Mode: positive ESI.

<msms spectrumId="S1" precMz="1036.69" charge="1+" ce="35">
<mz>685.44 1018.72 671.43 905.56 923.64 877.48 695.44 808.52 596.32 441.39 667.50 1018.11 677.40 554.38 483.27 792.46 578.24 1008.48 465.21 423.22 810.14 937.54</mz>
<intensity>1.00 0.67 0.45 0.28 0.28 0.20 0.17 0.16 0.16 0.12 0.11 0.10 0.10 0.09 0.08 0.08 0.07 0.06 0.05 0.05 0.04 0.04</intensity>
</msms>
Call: Ion formula probably C53H94N7O13+. It comes off at 104.9 min.
Candidates for C53H93N7O13 [M+H]+, with the chance of each: 0.14 Surfactin C, CC(C)CCCCCCCCCC1CC(O)=NC(CCC(=O)O)C(O)=NC(CC(C)C)C(O)=NC(CC(C)C)C(O)=NC(C(C)C)C(O)=NC(CC(=O)O)C(O)=NC(CC(C)C)C(O)=NC(CC(C)C)C(=O)O1; 0.86 none of these

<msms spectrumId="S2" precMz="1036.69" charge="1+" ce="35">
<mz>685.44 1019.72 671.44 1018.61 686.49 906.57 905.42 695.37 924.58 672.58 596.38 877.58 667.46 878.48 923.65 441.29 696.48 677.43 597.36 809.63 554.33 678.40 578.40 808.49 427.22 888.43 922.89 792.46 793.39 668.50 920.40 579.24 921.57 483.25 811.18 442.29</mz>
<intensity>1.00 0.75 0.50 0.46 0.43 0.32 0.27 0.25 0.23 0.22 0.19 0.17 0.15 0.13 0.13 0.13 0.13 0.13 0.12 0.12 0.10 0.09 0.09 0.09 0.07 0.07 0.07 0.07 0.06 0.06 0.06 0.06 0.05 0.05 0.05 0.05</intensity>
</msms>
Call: Ion formula probably C53H94N7O13+. It comes off at 104.9 min.
Candidates for C53H93N7O13 [M+H]+, with the chance of each: 0.24 Surfactin C, CC(C)CCCCCCCCCC1CC(O)=NC(CCC(=O)O)C(O)=NC(CC(C)C)C(O)=NC(CC(C)C)C(O)=NC(C(C)C)C(O)=NC(CC(=O)O)C(O)=NC(CC(C)C)C(O)=NC(CC(C)C)C(=O)O1; 0.76 none of these

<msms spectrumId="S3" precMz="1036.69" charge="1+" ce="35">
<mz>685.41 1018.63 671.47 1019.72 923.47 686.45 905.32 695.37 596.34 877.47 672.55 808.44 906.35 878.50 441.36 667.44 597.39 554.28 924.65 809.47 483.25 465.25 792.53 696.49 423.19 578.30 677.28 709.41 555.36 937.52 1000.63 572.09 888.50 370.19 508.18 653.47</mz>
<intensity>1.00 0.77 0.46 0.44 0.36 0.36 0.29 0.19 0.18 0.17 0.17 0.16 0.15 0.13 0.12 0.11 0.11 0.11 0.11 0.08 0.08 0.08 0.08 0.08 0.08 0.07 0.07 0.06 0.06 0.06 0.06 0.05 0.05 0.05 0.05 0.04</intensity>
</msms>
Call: Ion formula probably C53H94N7O13+. It comes off at 105.0 min.

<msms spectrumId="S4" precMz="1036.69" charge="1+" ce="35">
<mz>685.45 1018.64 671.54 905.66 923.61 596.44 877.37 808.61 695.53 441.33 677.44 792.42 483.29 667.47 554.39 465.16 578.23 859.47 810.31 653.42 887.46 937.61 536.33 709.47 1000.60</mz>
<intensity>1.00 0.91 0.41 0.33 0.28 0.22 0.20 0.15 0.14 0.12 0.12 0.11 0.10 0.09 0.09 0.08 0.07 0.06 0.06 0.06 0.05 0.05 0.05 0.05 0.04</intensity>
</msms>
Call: Tentatively Pumilacidin B, CC(C)CCCCCCCCCC1CC(=O)NC(CCC(=O)O)C(=O)NC(CC(C)C)C(=O)NC(CC(C)C)C(=O)NC(CC(C)C)C(=O)NC(CC(=O)O)C(=O)NC(CC(C)C)C(=O)NC(C(C)C)C(=O)O1 or a related isomer (C53H93N7O13, [M+H]+). It comes off at 105.0 min.

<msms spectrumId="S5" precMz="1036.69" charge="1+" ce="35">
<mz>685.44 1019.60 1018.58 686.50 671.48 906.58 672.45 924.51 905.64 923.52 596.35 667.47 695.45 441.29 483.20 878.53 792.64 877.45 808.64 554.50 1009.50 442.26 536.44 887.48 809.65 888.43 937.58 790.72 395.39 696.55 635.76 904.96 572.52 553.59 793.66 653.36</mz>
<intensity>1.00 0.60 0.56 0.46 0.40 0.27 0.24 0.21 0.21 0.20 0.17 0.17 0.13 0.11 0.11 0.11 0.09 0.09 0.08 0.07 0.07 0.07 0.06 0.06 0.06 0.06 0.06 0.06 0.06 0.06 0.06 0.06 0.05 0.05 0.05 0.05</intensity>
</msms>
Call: Ion formula probably C53H94N7O13+. It comes off at 105.0 min.
Candidates for C53H93N7O13 [M+H]+, with the chance of each: 0.24 Surfactin C, CC(C)CCCCCCCCCC1CC(O)=NC(CCC(=O)O)C(O)=NC(CC(C)C)C(O)=NC(CC(C)C)C(O)=NC(C(C)C)C(O)=NC(CC(=O)O)C(O)=NC(CC(C)C)C(O)=NC(CC(C)C)C(=O)O1; 0.76 none of these

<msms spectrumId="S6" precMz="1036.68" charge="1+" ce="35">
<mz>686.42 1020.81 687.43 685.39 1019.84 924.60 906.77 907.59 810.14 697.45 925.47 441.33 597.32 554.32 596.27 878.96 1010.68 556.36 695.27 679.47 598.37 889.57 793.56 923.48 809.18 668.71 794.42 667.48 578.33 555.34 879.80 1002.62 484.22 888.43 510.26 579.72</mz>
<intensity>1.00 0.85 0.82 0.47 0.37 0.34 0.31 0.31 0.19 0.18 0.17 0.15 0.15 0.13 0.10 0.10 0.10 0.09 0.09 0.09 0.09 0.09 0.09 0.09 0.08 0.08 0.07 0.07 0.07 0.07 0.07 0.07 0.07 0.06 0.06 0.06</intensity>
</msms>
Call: Ion formula probably C53H94N7O13+. This scan alone may not settle the call. It comes off at 105.0 min.

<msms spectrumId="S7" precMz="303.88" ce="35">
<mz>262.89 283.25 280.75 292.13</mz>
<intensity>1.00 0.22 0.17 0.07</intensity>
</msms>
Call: Reads as inorganic or metal-containing ion. This scan alone may not settle the call. It comes off at 105.2 min.

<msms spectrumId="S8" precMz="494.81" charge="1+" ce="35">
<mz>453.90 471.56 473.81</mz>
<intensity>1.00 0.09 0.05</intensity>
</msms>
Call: Reads as inorganic or metal-containing ion. It comes off at 105.2 min.

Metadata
Listed for the study as a whole: food metagenome, blank sample
Instrument: LTQ-FT (Thermo Fisher Scientific)
This injection: food: Natto; organism: food metagenome
Study: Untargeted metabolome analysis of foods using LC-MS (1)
